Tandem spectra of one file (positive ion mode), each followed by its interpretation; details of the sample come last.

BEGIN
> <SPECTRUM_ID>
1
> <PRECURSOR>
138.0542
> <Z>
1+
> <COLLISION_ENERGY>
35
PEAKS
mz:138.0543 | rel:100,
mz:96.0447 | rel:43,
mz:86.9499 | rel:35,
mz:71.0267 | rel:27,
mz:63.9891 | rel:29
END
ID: Tentative composition C7H8NO2+. RT 408 s.

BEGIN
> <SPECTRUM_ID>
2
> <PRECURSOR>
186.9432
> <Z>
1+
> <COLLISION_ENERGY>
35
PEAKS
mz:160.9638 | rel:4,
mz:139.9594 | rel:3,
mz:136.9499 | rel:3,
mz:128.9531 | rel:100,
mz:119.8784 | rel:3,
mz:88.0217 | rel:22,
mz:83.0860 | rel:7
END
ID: Likely inorganic or metal-containing ion. Confidence 0.80. The spectrum may be mixed. RT 1364 s.

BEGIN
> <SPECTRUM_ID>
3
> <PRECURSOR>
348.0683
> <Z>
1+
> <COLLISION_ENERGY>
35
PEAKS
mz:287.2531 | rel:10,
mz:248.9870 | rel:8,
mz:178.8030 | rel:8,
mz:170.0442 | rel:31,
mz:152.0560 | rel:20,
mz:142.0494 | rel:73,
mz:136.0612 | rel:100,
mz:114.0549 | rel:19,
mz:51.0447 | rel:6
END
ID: Low-mass fragments fit 142.0494 C6H8NO3+, 114.0549 C5H8NO2+. No confident formula. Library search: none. The spectrum may be mixed. RT 404 s.

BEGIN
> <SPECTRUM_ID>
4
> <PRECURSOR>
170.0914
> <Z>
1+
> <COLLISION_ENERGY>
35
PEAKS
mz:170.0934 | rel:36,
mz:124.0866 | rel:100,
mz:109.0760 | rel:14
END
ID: [M+H]+ of C7H11N3O2, probably 1-Methyl-L-histidine, Cn1cnc(CC(N)C(=O)O)c1. Confidence 0.79. RT 454 s.
Structure candidates for C7H11N3O2 [M+H]+, most likely first: 1-Methyl-L-histidine, Cn1cnc(CC(N)C(=O)O)c1 (0.79) | 3-methylhistidine, Cn1cncc1CC(N)C(=O)O (0.04) | not listed (0.17)
Annotated peaks: 109.0760: C6H9N2+ (CH3NO2 lost) | 124.0866: C6H10N3+ (CH2O2 lost) | 170.0934: C7H12N3O2+ (precursor)

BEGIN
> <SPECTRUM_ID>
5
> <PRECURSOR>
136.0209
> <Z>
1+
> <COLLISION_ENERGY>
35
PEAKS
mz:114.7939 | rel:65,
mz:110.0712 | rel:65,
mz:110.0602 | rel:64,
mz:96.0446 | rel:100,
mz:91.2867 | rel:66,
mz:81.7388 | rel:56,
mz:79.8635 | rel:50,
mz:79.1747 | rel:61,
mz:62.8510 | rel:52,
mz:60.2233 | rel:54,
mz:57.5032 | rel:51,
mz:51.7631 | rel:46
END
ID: Tentative composition C7H6NS+. Some main peaks are unassigned, so the spectrum may be mixed. RT 521 s.

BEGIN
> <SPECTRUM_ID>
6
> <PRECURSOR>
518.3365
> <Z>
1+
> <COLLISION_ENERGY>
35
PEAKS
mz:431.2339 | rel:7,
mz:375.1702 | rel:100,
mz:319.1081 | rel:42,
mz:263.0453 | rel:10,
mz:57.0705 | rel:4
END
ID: Candidate ion formulas, none certain: C30H49NO4P+ 0.83. The first would be C30H48NO4P as [M+H]+. If C30H49NO4P+: main product ions: 431.2339 C25H36O4P+, 375.1702 C21H28O4P+, 319.1081 C17H20O4P+, 263.0453 C13H12O4P+. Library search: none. RT 83 s.

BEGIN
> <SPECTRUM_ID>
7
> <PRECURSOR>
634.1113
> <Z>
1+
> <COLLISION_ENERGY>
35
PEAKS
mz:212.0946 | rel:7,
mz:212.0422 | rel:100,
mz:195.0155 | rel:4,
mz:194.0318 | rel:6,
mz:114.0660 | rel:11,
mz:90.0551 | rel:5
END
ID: Candidate ion formulas, none certain: C20H25N7O15P+ 0.50. The first would be C20H24N7O15P as [M+H]+. If C20H25N7O15P+: fragments: 212.0422 C4H11N3O5P+, 194.0318 C4H9N3O4P+, 114.0660 C4H8N3O+, 90.0551 C3H8NO2+. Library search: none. RT 512 s.

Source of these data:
Organism: Mus musculus
MS platform: Thermo Q Exactive Orbitrap
This injection: time: embryonic day 10; genotype: wild type dam; health: normal pregnancy (euglycemic); treatment: 13C-glucose infusion of dam for 3 hours; material: fetal brain; chromatography: HILIC; SeQuant ZIC-HILIC (150 x 2.1mm,5um)
Study: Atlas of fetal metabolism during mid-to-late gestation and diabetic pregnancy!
